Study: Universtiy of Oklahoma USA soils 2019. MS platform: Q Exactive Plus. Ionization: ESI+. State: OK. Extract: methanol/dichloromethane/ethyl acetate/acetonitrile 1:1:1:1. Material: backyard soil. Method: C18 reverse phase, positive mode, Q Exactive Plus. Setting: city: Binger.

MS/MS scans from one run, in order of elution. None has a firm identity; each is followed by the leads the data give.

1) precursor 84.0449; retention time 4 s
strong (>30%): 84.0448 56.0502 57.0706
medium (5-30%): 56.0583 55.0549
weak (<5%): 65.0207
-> C4H6NO+; most likely C4H5NO as [M+H]+. No structure assigned.

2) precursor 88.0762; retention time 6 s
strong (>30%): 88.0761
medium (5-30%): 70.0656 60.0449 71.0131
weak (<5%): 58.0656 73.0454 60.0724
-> C4H10NO+; most likely C4H9NO as [M+H]+. No structure assigned. Confidence 0.88.
Annotated peaks: 88.0761: precursor | 70.0656: C4H8N+ | 60.0449: C2H6NO+ | 58.0656: C3H8N+
Chance of each structure for C4H9NO [M+H]+: N-ethylacetamide, CCNC(C)=O (0.43) | 3-methylazetidin-2-ol, CC1CNC1O (0.06) | 1-methylazetidin-2-ol, CN1CCC1O (0.06) | 2-methylazetidin-2-ol, CC1(O)CCN1 (0.04) | not listed (0.41)

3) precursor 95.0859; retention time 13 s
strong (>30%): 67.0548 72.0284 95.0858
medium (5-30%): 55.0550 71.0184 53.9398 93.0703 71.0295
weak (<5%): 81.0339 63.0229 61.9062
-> Ion formula probably C7H11+. Confidence 0.90.
Annotated peaks: 95.0858: precursor | 67.0548: C5H7+ | 55.0550: C4H7+

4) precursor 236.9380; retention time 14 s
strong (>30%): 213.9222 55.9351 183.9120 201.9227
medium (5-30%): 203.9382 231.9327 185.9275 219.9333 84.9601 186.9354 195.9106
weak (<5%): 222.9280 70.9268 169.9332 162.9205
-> Reads as inorganic or metal-containing ion. Confidence 0.80.

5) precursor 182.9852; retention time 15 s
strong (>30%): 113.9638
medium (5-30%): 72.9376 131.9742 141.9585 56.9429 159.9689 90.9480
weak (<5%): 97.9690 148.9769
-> Reads as inorganic or metal-containing ion. Confidence 0.80.

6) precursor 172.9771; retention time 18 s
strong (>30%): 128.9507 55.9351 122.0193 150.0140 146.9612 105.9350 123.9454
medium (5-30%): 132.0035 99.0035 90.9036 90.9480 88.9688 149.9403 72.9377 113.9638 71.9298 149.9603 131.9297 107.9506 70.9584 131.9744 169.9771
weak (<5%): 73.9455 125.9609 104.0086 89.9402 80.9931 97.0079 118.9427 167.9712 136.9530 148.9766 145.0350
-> Reads as inorganic or metal-containing ion. Confidence 0.80.

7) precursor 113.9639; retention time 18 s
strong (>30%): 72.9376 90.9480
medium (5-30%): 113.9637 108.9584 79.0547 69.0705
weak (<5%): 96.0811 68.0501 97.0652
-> Reads as iron adduct ion (FeC2H4NO+). Confidence 0.97.

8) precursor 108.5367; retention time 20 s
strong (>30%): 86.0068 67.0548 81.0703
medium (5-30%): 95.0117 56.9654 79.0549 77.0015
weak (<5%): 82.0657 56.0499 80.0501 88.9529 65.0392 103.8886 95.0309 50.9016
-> Formula: undetermined. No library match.

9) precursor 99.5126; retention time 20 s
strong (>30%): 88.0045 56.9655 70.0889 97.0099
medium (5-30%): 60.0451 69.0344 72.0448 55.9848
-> Formula: undetermined. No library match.

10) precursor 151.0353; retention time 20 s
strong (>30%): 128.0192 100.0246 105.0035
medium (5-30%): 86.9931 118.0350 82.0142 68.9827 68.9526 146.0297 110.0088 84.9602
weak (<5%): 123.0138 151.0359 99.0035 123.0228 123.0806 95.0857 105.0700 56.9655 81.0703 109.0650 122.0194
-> Reads as magnesium adduct ion (MgC5H7N2O2+). Confidence 0.79.

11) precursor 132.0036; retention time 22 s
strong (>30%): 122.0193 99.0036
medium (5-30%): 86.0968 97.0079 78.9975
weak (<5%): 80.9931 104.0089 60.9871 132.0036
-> Reads as magnesium adduct ion (MgC4H5O2Na+). Confidence 0.94.

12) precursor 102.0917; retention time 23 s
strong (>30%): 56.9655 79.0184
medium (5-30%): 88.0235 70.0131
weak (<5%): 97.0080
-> Ion formula probably C5H12NO+. The call may need more than this one scan. Much of the strong signal is not assigned to this ion.

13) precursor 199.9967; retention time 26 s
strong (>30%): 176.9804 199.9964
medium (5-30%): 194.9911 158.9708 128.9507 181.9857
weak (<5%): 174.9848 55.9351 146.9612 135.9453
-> Reads as inorganic or metal-containing ion. Confidence 0.80.

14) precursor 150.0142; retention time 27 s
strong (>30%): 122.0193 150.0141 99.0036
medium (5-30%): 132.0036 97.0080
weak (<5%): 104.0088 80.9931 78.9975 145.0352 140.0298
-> Neutral losses: H2O to 132.0036, CO to 122.0193. Formula: undetermined. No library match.

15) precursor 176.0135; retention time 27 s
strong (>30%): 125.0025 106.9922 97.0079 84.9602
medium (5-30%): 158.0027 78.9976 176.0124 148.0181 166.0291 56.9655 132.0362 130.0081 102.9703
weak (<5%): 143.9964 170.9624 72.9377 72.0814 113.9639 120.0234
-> Reads as calcium adduct ion (CaC6H6N3O+). Confidence 0.90.

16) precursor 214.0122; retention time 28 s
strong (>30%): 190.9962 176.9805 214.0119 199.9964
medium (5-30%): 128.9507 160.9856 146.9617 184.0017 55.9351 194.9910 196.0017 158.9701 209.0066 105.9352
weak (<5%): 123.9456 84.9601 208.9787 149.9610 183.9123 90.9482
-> Reads as inorganic or metal-containing ion. Confidence 0.80.
